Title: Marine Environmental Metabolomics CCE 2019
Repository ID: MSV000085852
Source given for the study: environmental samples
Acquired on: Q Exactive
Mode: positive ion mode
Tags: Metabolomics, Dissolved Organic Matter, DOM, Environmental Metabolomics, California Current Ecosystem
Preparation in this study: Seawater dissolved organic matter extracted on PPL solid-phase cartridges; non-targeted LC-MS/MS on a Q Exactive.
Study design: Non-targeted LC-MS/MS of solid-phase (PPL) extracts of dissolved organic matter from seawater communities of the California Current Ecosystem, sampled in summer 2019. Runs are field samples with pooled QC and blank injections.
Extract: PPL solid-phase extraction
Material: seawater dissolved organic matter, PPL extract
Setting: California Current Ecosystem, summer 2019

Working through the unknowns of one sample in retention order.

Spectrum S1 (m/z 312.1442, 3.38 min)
80.0501/10 C5H6N+
88.0399/10 C3H6NO2+
95.0861/13 C7H11+
119.0858/8 C9H11+
127.0393/11 C6H7O3+
133.1012/11 C10H13+
152.0704/9 C8H10NO2+
161.0962/18 C11H13O+
175.1120/10 C12H15O+
193.1223/15 C12H17O2+
202.1225/11 C13H16NO+
203.1071/12 C13H15O2+
206.1172/8
220.0975/9 C12H14NO3+ (loss of C3H8O3)
220.1329/17
234.1118/9
248.0931/9 C13H14NO4+ (loss of C2H8O2)
248.1289/24 C14H18NO3+ (loss of CH2O2 + H2O)
262.0706/7
266.1043/10 C13H16NO5+ (loss of C2H6O)
266.1387/72
276.1245/8 C15H18NO4+ (loss of 2 H2O)
277.1094/9
280.1191/9 C14H18NO5+ (loss of CH4O)
294.0984/20
294.1347/24 C15H20NO5+ (loss of H2O)
295.1249/15
312.1457/100 precursor
Call: Ion C15H22NO6+, likely [M+H]+ of C15H21NO6; structure open.
Candidates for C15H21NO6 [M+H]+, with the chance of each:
  0.11 Domoic acid, CC(=CC=CC(C)C(=O)O)C1CNC(C(=O)O)C1CC(=O)O
  0.89 something else

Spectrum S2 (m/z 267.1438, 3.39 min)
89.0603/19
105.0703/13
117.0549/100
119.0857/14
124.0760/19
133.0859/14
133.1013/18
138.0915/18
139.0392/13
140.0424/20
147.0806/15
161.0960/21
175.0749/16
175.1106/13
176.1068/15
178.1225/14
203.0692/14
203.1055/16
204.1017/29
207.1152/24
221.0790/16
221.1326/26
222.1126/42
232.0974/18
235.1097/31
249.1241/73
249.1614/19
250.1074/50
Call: Small ions: 138.0915 C8H12NO+, 124.0760 C7H10NO+, 117.0549 C5H9O3+, 89.0603 C4H9O2+. No formula scored well. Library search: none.

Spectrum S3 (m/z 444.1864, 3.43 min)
227.1069/21 C15H15O2+
257.0814/22
271.0971/25
273.1132/25
285.1129/29 C17H17O4+
289.1078/24
299.0922/24 C17H15O5+
299.1286/28 C18H19O4+
301.1077/22 C17H17O5+
303.0868/27
317.1024/37 C17H17O6+
317.1385/24
327.1231/26 C19H19O5+
331.0816/22 C17H15O7+
331.1186/27 C18H19O6+
335.1129/29 C17H19O7+
345.0966/37
345.1342/61 C19H21O6+ (loss of CH9NO4)
349.0926/25 C17H17O8+ (loss of C3H13NO2)
363.1078/62 C18H19O8+ (loss of C2H11NO2)
363.1451/59 C19H23O7+ (loss of CH7NO3)
373.1293/50 C20H21O7+ (loss of H9NO3)
381.1141/48
391.1016/60
391.1405/65 C20H23O8+ (loss of 2 H2O + NH3)
409.1130/100
409.1527/55
427.1152/41
Call: Ion C20H30NO10+, likely [M+NH4]+ of C20H26O10; structure open.

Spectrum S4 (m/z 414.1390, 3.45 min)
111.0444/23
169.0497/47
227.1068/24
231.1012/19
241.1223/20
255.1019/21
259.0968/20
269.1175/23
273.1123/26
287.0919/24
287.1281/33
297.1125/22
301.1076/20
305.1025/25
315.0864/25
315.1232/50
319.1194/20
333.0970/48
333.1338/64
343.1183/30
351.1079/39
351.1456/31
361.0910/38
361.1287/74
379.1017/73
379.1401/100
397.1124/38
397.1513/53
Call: Ion C18H24NO10+, likely [M+NH4]+ of C18H20O10; structure open.

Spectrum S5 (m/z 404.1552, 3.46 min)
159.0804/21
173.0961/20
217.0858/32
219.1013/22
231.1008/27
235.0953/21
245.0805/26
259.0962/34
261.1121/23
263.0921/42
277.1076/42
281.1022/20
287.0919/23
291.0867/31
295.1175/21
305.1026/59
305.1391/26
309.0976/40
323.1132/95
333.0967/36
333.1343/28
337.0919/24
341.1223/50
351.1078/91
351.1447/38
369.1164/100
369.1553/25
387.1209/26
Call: Ion C17H26NO10+, likely [M+NH4]+ of C17H22O10; structure open.

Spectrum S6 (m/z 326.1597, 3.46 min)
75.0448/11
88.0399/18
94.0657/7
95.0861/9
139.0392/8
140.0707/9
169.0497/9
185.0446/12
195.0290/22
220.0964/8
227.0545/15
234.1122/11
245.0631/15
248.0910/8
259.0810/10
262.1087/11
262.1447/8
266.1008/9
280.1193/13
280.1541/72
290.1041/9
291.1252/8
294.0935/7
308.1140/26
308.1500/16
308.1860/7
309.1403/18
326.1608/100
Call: Ion C16H24NO6+, likely [M+H]+ of C16H23NO6; structure open.

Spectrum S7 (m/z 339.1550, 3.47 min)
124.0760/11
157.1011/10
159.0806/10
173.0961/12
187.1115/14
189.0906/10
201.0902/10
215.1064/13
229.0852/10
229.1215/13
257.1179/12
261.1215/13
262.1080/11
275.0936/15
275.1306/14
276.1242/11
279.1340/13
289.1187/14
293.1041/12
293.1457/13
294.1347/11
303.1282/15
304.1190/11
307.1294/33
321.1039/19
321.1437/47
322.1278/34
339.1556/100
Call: The ion is C16H23N2O6+.

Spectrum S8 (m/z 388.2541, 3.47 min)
87.0447/4
89.0603/100 C4H9O2+ from *CCOCCO
133.0861/67 C6H13O3+ from *CCOCCOCCO
177.1122/15 C8H17O4+ from *CCOCCOCCOCCO
215.1070/3
221.1406/3
233.0809/3
243.1015/3
247.0968/3
261.1123/4
271.1000/3
275.0954/3
279.1266/3
283.1747/3
289.1113/7
293.1064/4
307.0852/4
307.1221/10
317.1067/4
325.0953/3
325.1335/6
335.1176/10
335.1533/4
353.0894/4
353.1289/13
353.1637/3
371.1407/5
371.2275/21
Call: [M+NH4]+ of C16H34O9, probably Octaethylene glycol, OCCOCCOCCOCCOCCOCCOCCOCCO.
Candidates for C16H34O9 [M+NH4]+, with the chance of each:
  0.87 Octaethylene glycol, OCCOCCOCCOCCOCCOCCOCCOCCO
  0.13 something else

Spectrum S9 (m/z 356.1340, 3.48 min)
91.0395/28 C3H7O3+
127.0392/73 C6H7O3+
169.0497/39 C8H9O4+
179.0339/32 C9H7O4+
197.0445/33 C9H9O5+
201.0910/26 C13H13O2+
215.1067/26 C14H15O2+
231.1018/24 C14H15O3+
239.0546/48
247.0974/30 C14H15O4+
257.1175/37
275.0913/45
275.1280/53
278.1031/33 C14H16NO5+ (loss of C2H6O3)
292.1193/39 C15H18NO5+ (loss of CH2O2 + H2O)
293.1024/57 C15H17O6+ (loss of CH5NO2)
293.1396/30
303.0863/34
303.1230/61
310.1296/29 C15H20NO6+ (loss of CH2O2)
320.1143/31 C16H18NO6+ (loss of 2 H2O)
321.0972/96 C16H17O7+ (loss of H2O + NH3)
321.1339/100
338.1241/66 C16H20NO7+ (loss of H2O)
338.1606/28
339.1083/77 C16H19O8+ (loss of NH3)
339.1472/75
356.1347/44 precursor
Call: The ion is C16H22NO8+.

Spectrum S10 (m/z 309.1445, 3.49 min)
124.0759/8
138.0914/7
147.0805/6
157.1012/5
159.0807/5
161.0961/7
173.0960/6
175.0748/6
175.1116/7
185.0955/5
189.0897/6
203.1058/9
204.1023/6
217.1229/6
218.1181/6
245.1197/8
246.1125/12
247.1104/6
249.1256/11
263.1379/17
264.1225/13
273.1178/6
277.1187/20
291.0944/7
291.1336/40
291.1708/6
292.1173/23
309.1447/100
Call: The ion is C15H21N2O5+. This scan alone may not settle the call.

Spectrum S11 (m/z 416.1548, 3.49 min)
89.0603/19 C4H9O2+
215.1064/21
229.0862/21
231.1017/17 C14H15O3+
243.1023/20 C15H15O3+
247.0962/20
257.0803/19
261.1126/20 C15H17O4+
271.0970/25 C16H15O4+
275.0919/22 C15H15O5+
289.1077/35 C16H17O5+
293.1028/17 C15H17O6+
299.1281/18
303.0871/22 C16H15O6+
307.1183/29 C16H19O6+
317.1024/48 C17H17O6+ (loss of CH9NO4)
317.1389/29
321.0972/23 C16H17O7+ (loss of C2H9NO3)
335.1128/65 C17H19O7+ (loss of CH7NO3)
335.1497/22
345.0967/27
345.1341/30
353.1235/45 C17H21O8+ (loss of CH5NO2)
363.1075/67
363.1452/41
381.1183/100
381.1561/31
399.1250/42
Call: Ion C18H26NO10+, likely [M+NH4]+ of C18H22O10; structure open.

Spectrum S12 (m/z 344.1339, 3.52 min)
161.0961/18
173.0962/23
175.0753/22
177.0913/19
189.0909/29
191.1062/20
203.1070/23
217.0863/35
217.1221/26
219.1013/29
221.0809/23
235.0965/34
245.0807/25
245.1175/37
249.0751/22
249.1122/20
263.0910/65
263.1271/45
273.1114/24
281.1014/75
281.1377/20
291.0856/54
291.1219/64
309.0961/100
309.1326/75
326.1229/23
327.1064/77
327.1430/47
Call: The ion is C15H22NO8+. This scan alone may not settle the call.

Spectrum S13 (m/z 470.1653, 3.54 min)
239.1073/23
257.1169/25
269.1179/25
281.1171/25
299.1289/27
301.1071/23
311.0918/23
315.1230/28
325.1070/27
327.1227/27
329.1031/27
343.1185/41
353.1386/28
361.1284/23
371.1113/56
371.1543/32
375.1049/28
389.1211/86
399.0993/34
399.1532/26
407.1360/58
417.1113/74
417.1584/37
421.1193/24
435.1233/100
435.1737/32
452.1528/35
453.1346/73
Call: Best ion formula, uncertain: C21H28NO11+.

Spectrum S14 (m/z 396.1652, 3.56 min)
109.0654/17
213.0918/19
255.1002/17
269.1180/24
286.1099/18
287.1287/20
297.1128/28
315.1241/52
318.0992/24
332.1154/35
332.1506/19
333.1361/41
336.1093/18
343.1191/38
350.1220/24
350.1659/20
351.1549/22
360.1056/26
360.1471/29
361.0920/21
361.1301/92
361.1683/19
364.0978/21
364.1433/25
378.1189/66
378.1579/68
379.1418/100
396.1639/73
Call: Mass differences fit H2O + NH3 to 361.1301, CH2O2 + H2O to 332.1506. Small ions: 109.0654 C7H9O+. No formula scored well. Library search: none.

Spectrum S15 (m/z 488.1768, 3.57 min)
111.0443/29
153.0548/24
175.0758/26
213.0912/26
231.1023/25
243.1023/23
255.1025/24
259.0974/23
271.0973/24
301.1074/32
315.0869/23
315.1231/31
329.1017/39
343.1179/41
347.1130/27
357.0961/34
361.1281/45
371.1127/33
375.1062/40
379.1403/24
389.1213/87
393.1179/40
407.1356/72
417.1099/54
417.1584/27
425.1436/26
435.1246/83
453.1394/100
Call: Ion C21H30NO12+, likely [M+NH4]+ of C21H26O12; structure open.

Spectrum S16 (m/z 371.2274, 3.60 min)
87.0447/5 C4H7O2+
89.0603/100 C4H9O2+
133.0861/59 C6H13O3+
171.1167/3
173.0960/4 C12H13O+
175.0751/4
177.0910/4
177.1123/11 C8H17O4+
189.0910/4
201.0912/4 C13H13O2+
203.1063/3
215.1065/4
219.1011/4
229.0865/4
243.1018/4
247.0958/4
261.1125/5
275.0925/4
289.1079/6
290.1077/4
307.1188/7
308.1176/5
335.1143/5
336.1126/7
336.1496/4
353.1245/6
354.1196/8
371.2296/4 precursor
Call: Tentatively Octaethylene glycol, OCCOCCOCCOCCOCCOCCOCCOCCO (C16H34O9, [M+H]+).
Candidates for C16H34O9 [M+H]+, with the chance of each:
  0.64 Octaethylene glycol, OCCOCCOCCOCCOCCOCCOCCOCCO
  0.36 something else

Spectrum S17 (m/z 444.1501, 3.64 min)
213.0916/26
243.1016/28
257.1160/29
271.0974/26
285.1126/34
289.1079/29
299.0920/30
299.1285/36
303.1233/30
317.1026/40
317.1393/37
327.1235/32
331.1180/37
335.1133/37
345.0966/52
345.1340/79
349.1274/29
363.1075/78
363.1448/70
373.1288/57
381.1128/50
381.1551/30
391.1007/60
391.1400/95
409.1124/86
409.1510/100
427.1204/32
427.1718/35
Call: Ion C19H26NO11+, likely [M+NH4]+ of C19H22O11; structure open.

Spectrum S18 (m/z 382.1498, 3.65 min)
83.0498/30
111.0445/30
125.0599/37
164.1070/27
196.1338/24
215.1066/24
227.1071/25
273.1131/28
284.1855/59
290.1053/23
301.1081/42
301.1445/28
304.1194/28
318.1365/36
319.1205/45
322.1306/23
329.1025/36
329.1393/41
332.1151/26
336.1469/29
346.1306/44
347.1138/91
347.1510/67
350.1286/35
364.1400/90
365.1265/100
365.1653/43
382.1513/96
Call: Best ion formula, uncertain: C18H24NO8+.

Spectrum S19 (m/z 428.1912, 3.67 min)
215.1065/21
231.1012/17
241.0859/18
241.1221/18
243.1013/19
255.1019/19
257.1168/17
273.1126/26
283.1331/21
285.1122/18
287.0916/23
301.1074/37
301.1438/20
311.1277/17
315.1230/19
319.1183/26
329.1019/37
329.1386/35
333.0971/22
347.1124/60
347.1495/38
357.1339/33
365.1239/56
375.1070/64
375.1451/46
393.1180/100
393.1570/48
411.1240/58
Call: Ion C20H30NO9+, likely [M+NH4]+ of C20H26O9; structure open.
